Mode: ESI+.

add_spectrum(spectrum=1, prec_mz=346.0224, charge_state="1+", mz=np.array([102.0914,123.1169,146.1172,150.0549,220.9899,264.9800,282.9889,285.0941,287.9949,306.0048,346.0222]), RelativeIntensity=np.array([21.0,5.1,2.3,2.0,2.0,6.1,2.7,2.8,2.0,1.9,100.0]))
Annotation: Low-mass fragments fit 123.1169 C9H15+, 102.0914 C5H12NO+. Ranked ion formulas (unconfirmed): C12H12NO9S+, score 0.28. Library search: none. Observed at 71 s.

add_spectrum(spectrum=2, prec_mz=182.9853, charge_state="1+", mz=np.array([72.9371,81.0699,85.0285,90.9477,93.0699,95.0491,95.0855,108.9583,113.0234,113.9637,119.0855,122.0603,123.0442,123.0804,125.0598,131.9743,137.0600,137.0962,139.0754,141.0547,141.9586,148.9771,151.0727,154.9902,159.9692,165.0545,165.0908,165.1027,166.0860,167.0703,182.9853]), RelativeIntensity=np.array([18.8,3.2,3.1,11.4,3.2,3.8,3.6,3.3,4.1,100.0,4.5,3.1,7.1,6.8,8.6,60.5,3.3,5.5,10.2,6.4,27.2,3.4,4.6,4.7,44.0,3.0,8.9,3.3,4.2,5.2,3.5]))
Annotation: Likely iron adduct ion: FeC5H7N2O2+. This scan alone may not settle the call. Observed at 73 s.

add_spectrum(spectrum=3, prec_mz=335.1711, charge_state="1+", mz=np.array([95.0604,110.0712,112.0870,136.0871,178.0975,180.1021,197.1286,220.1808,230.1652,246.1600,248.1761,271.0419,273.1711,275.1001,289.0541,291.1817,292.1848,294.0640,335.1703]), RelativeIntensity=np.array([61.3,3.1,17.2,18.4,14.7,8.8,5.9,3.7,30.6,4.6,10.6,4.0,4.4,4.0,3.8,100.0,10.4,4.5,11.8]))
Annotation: Precursor loses CO2 to 291.1817. Low-mass fragments fit 136.0871 C7H10N3+, 112.0870 C5H10N3+, 95.0604 C5H7N2+. Ranked ion formulas (unconfirmed): C16H23N4O4+, score 0.31. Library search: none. Observed at 74 s.

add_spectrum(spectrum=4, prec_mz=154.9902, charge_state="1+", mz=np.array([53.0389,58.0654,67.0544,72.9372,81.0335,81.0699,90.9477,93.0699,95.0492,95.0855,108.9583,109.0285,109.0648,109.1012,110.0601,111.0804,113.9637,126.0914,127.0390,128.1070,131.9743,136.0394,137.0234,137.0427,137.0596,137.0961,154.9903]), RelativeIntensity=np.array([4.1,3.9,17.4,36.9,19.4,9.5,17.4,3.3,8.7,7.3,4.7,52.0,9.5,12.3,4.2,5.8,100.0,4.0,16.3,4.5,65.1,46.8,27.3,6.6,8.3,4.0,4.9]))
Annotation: Likely iron adduct ion: FeC4H7N2O+. Observed at 74 s.

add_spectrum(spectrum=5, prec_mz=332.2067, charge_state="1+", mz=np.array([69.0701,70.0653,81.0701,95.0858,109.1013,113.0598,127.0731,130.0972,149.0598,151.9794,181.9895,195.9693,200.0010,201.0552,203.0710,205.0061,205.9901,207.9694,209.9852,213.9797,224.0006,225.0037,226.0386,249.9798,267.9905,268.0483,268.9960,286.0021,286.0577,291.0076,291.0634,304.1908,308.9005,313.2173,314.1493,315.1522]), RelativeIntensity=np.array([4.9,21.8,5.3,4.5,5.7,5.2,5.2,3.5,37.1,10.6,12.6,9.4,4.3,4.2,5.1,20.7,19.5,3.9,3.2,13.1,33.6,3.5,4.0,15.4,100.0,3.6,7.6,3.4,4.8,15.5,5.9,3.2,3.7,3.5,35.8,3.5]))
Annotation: Tentative composition C16H30NO6+. This scan alone may not settle the call. Some main peaks are unassigned, so the spectrum may be mixed. Observed at 75 s.

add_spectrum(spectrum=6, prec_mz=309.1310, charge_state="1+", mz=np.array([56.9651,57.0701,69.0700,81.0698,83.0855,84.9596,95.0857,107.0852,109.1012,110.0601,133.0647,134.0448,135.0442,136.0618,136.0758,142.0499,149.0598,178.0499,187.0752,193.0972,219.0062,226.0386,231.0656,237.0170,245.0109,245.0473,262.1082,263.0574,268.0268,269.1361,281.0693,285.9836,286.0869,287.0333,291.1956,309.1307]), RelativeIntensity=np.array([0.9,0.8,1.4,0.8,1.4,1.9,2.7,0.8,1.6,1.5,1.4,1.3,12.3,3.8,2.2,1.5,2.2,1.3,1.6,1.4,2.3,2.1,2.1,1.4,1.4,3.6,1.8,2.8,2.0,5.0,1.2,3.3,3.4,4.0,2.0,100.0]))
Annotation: Tentative composition C14H22NaO6+. Observed at 75 s.

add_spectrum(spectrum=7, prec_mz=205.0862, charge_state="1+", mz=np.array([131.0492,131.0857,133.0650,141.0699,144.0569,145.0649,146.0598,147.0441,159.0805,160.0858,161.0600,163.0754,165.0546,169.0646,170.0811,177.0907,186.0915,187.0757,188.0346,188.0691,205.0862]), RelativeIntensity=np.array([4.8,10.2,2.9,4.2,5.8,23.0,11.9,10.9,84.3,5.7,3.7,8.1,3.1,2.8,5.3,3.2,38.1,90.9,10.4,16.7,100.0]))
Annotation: Ion C12H13O3+, likely [M+H]+ of C12H12O3; structure open. Observed at 75 s.
Assigned peaks: 131.0492 C9H7O+ loss of C3H6O2; 131.0857 C10H11+ loss of C2H2O3; 141.0699 C11H9+ loss of CH2O2 + H2O; 145.0649 C10H9O+ loss of C2H4O2; 147.0441 C9H7O2+ loss of C3H6O; 159.0805 C11H11O+ loss of CH2O2; 161.0600 C10H9O2+ loss of C2H4O; 163.0754 C10H11O2+ loss of C2H2O; 187.0757 C12H11O2+ loss of H2O; 205.0862 C12H13O3+ (precursor)

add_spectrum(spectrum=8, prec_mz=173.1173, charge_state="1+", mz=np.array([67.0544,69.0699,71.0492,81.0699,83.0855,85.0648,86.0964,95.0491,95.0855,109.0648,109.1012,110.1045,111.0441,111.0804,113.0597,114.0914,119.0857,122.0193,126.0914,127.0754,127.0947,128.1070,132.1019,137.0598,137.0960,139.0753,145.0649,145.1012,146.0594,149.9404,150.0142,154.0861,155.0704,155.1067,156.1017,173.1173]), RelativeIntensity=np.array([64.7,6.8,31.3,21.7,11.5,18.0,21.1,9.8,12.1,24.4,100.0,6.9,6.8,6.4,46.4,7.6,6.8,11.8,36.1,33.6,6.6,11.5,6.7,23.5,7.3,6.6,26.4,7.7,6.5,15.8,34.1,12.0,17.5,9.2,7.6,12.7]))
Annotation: Precursor loses C2H6O to 127.0754, CH2O2 + H2O to 109.1012. Low-mass fragments fit 155.1067 C9H15O2+, 132.1019 C6H14NO2+, 128.1070 C7H14NO+, 127.0754 C7H11O2+, 126.0914 C7H12NO+, 114.0914 C6H12NO+, 113.0597 C6H9O2+, 111.0804 C7H11O+, 109.1012 C8H13+, 95.0855 C7H11+, 85.0648 C5H9O+, 83.0855 C6H11+, 81.0699 C6H9+, 71.0492 C4H7O+, 69.0699 C5H9+, 67.0544 C5H7+. No confident formula. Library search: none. Observed at 77 s.

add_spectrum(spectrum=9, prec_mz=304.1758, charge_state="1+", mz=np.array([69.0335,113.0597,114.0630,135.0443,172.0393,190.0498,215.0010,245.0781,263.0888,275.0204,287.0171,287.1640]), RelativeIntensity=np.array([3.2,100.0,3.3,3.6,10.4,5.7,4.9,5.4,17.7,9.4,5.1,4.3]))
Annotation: [M+NH4]+ of C14H22O6, probably C=C(C)C(=O)OCCOCCOCCOC(=O)C(=C)C. Likely class: Carboxylic acids and derivatives. Observed at 77 s.
Chance of each structure for C14H22O6 [M+NH4]+: C=C(C)C(=O)OCCOCCOCCOC(=O)C(=C)C, p=71%; none of these, p=29%
Assigned peaks: 113.0597 C6H9O2+ loss of C8H17NO4

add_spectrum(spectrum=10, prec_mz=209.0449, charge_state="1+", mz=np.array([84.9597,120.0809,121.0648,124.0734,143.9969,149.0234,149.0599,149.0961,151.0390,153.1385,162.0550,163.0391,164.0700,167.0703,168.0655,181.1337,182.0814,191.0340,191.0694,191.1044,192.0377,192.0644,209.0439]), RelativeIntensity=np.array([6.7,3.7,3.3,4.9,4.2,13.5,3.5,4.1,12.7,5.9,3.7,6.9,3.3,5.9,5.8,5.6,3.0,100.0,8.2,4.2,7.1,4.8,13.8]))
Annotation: Tentative composition C10H9O5+. Observed at 78 s.
Assigned peaks: 149.0234 C8H5O3+ loss of C2H4O2; 151.0390 C8H7O3+ loss of C2H2O2; 163.0391 C9H7O3+ loss of CH2O2; 191.0340 C10H7O4+ loss of H2O; 209.0439 C10H9O5+ (precursor)

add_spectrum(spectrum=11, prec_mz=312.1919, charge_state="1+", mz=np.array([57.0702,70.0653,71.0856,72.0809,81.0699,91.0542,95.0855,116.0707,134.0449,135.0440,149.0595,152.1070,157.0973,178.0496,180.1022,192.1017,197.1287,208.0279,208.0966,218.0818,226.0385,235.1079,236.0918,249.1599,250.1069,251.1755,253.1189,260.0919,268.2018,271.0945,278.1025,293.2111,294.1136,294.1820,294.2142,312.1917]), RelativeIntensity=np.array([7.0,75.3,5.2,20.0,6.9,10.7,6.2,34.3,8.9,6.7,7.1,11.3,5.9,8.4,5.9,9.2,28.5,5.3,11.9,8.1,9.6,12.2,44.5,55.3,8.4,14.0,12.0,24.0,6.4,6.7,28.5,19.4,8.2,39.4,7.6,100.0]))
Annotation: Tentative composition C15H26N3O4+. Observed at 78 s.
Assigned peaks: 57.0702 C4H9+; 70.0653 C4H8N+; 71.0856 C5H11+; 72.0809 C4H10N+; 81.0699 C6H9+; 91.0542 C7H7+; 95.0855 C7H11+; 116.0707 C5H10NO2+ loss of C10H16N2O2; 134.0449 C4H8NO4+ loss of C11H18N2; 135.0440 C8H7O2+ loss of C7H19N3O2; 149.0595 C9H9O2+ loss of C6H17N3O2; 152.1070 C9H14NO+ loss of C6H12N2O3; 157.0973 C7H13N2O2+ loss of C8H13NO2; 180.1022 C10H14NO2+ loss of C5H12N2O2; 192.1017 C11H14NO2+ loss of C4H12N2O2; 197.1287 C10H17N2O2+ loss of C5H9NO2; 208.0966 C11H14NO3+ loss of C4H12N2O; 235.1079 C12H15N2O3+ loss of C3H11NO; 249.1599 C14H21N2O2+ loss of CH5NO2; 251.1755 C14H23N2O2+ loss of CH3NO2; 253.1189 C12H17N2O4+ loss of C3H9N; 268.2018 C14H26N3O2+ loss of CO2; 294.1820 C15H24N3O3+ loss of H2O; 312.1917 C15H26N3O4+ (precursor)

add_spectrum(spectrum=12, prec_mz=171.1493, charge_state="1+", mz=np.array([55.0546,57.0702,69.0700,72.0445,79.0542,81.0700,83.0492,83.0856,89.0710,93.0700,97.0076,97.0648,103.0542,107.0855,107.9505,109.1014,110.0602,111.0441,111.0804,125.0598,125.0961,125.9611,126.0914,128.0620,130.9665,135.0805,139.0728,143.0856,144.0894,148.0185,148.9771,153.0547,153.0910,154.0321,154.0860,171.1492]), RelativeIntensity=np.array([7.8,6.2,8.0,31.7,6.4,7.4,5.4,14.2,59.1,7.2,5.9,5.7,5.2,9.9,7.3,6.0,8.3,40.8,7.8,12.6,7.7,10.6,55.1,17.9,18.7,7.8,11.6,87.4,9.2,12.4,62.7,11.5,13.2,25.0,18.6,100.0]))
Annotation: Composition C9H19N2O+; not identified further. This scan alone may not settle the call. Observed at 78 s.

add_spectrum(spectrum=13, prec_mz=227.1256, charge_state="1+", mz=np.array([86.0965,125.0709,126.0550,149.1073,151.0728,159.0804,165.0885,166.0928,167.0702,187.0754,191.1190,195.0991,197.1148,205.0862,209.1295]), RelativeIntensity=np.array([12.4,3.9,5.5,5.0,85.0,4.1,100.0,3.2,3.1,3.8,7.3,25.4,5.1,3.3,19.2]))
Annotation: Precursor loses CH4O to 195.0991. Low-mass fragments fit 149.1073 C9H13N2+, 86.0965 C5H12N+. No confident formula. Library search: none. Observed at 82 s.

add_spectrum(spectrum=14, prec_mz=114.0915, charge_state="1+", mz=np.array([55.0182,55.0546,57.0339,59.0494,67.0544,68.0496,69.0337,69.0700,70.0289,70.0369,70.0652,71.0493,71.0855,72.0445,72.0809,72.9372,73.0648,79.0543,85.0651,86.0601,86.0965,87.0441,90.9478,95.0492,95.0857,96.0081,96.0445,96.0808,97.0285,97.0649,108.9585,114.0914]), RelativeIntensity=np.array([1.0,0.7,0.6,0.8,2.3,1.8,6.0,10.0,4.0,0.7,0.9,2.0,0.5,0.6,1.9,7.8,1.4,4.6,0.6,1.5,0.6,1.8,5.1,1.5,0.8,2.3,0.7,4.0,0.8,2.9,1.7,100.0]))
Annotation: Ion C6H12NO+, likely [M+H]+ of C6H11NO; structure open. Observed at 84 s.
Chance of each structure for C6H11NO [M+H]+: Caprolactam, OC1=NCCCCC1, p=25%; 3-iminohexan-2-one, CCCC(=N)C(C)=O, p=5%; none of these, p=70%
Assigned peaks: 55.0182 C3H3O+ loss of C3H9N; 55.0546 C4H7+ loss of C2H5NO; 57.0339 C3H5O+ loss of C3H7N; 59.0494 C3H7O+ loss of C3H5N; 67.0544 C5H7+ loss of CH5NO; 68.0496 C4H6N+ loss of C2H6O; 69.0337 C4H5O+ loss of C2H7N; 69.0700 C5H9+ loss of CH3NO; 70.0289 C3H4NO+ loss of C3H8; 70.0652 C4H8N+ loss of C2H4O; 71.0493 C4H7O+ loss of C2H5N; 71.0855 C5H11+ loss of HNCO; 72.0445 C3H6NO+ loss of C3H6; 72.0809 C4H10N+ loss of C2H2O; 73.0648 C4H9O+ loss of C2H3N; 79.0543 C6H7+ loss of H2O + NH3; 85.0651 C5H9O+ loss of CH3N; 86.0601 C4H8NO+ loss of C2H4; 86.0965 C5H12N+ loss of CO; 96.0808 C6H10N+ loss of H2O; 97.0649 C6H9O+ loss of NH3; 114.0914 C6H12NO+ (precursor)

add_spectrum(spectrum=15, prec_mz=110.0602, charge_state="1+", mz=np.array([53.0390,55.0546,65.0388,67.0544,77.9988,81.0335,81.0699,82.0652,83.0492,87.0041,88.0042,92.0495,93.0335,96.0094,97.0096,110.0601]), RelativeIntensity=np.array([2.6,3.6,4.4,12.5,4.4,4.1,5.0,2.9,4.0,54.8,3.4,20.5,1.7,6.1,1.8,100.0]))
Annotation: Composition C6H8NO+; not identified further. Possibly formed in the source. Observed at 85 s.

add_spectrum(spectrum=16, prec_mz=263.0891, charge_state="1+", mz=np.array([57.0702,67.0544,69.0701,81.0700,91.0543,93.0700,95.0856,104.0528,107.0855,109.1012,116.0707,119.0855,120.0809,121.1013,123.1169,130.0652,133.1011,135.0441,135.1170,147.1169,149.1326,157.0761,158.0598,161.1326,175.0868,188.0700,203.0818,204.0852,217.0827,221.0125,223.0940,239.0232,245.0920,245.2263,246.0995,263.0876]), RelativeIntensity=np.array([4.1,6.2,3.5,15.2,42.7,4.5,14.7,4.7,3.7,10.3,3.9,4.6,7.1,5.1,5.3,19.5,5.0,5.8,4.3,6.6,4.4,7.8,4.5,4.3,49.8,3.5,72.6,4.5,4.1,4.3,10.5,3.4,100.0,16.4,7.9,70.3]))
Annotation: Composition C12H16NaO5+; not identified further. This scan alone may not settle the call. Some main peaks are unassigned, so the spectrum may be mixed. Observed at 85 s.

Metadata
Organism or sample type: Alternaria
Instrument: Q Exactive
This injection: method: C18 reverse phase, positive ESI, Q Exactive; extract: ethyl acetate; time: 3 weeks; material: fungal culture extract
Study: Chemical and Genetic Fungal Diversity
Keywords: LCMS, ALTERNARIA
Repository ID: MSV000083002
